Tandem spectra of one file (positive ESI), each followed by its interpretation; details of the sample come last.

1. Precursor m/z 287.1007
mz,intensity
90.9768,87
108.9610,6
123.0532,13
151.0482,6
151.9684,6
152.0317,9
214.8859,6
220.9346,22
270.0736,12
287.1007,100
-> The ion is C13H16N2NaO4+. RT = 123 s

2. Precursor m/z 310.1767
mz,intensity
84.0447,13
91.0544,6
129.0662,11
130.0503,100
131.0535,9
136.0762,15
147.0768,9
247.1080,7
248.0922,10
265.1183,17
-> Tentative composition C15H24N3O4+. Likely class: Carboxylic acids and derivatives. Confidence 0.89. RT = 123 s.
Peak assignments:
  84.0447 = C4H6NO+
  91.0544 = C7H7+
  129.0662 = C5H9N2O2+
  130.0503 = C5H8NO3+
  136.0762 = C8H10NO+
  147.0768 = C5H11N2O3+
  247.1080 = C13H15N2O3+ (C2H9NO lost)
  265.1183 = C13H17N2O4+ (C2H7N lost)

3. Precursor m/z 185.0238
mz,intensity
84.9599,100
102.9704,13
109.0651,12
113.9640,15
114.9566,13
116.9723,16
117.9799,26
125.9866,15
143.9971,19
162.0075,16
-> Likely inorganic or metal-containing ion. Confidence 0.80. RT = 124 s

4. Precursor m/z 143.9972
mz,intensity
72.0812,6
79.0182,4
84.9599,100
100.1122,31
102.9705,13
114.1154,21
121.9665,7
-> Formula: undetermined. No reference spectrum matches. RT = 125 s

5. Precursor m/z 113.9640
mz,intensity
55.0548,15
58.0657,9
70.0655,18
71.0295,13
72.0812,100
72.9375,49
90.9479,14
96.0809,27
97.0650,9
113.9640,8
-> Reads as iron adduct ion (FeC2H4NO+). A better scan would help confirm this. Confidence 0.95. RT = 126 s

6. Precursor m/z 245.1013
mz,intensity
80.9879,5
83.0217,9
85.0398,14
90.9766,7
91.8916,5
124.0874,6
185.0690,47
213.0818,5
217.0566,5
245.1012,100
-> Tentative composition C10H14N4NaO2+. Confidence 0.59. RT = 126 s.
Peak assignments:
  85.0398 = C3H5N2O+
  124.0874 = C6H10N3+
  185.0690 = C9H10N2NaO+ (CH4N2O lost)
  245.1012 = C10H14N4NaO2+ precursor

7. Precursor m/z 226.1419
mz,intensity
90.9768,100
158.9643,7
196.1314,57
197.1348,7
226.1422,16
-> Tentative composition C10H21NNaO3+. This ion alone may not settle the call. Some main peaks are unassigned, so the spectrum may be mixed. RT = 126 s

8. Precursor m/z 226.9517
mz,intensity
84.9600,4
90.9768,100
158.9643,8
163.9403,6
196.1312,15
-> Likely inorganic or metal-containing ion. Confidence 0.80. RT = 128 s

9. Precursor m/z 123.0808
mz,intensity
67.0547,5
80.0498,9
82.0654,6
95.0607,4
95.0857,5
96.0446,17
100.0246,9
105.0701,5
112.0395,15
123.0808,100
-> Ion C8H11O+, likely [M+H]+ of C8H10O; structure open. RT = 129 s

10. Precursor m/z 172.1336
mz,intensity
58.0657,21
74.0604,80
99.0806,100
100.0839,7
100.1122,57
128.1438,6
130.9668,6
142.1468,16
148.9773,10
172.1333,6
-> Ion C9H18NO2+, likely [M+H]+ of C9H17NO2; structure open. Confidence 0.86. RT = 130 s.
Peak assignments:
  58.0657 = C3H8N+
  74.0604 = C3H8NO+ (C6H10O lost)
  99.0806 = C6H11O+ (C3H7NO lost)
  100.1122 = C6H14N+ (C3H4O2 lost)
  128.1438 = C8H18N+ (CO2 lost)
  172.1333 = C9H18NO2+ precursor

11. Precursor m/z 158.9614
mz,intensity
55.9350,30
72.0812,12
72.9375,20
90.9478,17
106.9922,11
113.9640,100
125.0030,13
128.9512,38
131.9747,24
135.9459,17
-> Likely inorganic or metal-containing ion. Confidence 0.80. RT = 132 s

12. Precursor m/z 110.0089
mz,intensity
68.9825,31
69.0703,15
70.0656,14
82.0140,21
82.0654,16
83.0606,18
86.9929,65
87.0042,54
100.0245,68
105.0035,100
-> Reads as magnesium adduct ion (MgC3H4NO2+). Confidence 0.88. RT = 136 s

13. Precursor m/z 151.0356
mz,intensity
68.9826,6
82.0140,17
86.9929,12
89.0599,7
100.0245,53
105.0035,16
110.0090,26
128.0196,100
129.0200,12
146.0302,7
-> Reads as magnesium adduct ion (MgC5H7N2O2+). Confidence 0.79. RT = 139 s

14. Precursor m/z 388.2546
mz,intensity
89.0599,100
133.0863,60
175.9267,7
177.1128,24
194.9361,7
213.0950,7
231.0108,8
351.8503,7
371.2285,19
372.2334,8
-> [M+NH4]+ of C16H34O9, probably Octaethylene glycol, OCCOCCOCCOCCOCCOCCOCCOCCO. Likely class: Organooxygen compounds. Confidence 0.87. RT = 141 s.
Peak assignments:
  89.0599 = C4H9O2+ from *CCOCCO
  133.0863 = C6H13O3+ from *CCOCCOCCO
  177.1128 = C8H17O4+ from *CCOCCOCCOCCO
  371.2285 = C16H35O9+ (NH3 lost)
Ranked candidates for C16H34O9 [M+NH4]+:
  Octaethylene glycol, OCCOCCOCCOCCOCCOCCOCCOCCO (0.87)
  not listed (0.13)

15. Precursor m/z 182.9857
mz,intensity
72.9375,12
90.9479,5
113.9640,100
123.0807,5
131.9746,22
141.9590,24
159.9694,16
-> Likely inorganic or metal-containing ion. Confidence 0.80. RT = 143 s

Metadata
Sample origin: Homo sapiens
MS platform: Q Exactive
Run details: material: serum
Title: U19 T1000 Serum Untargeted Metabolomics
Tags: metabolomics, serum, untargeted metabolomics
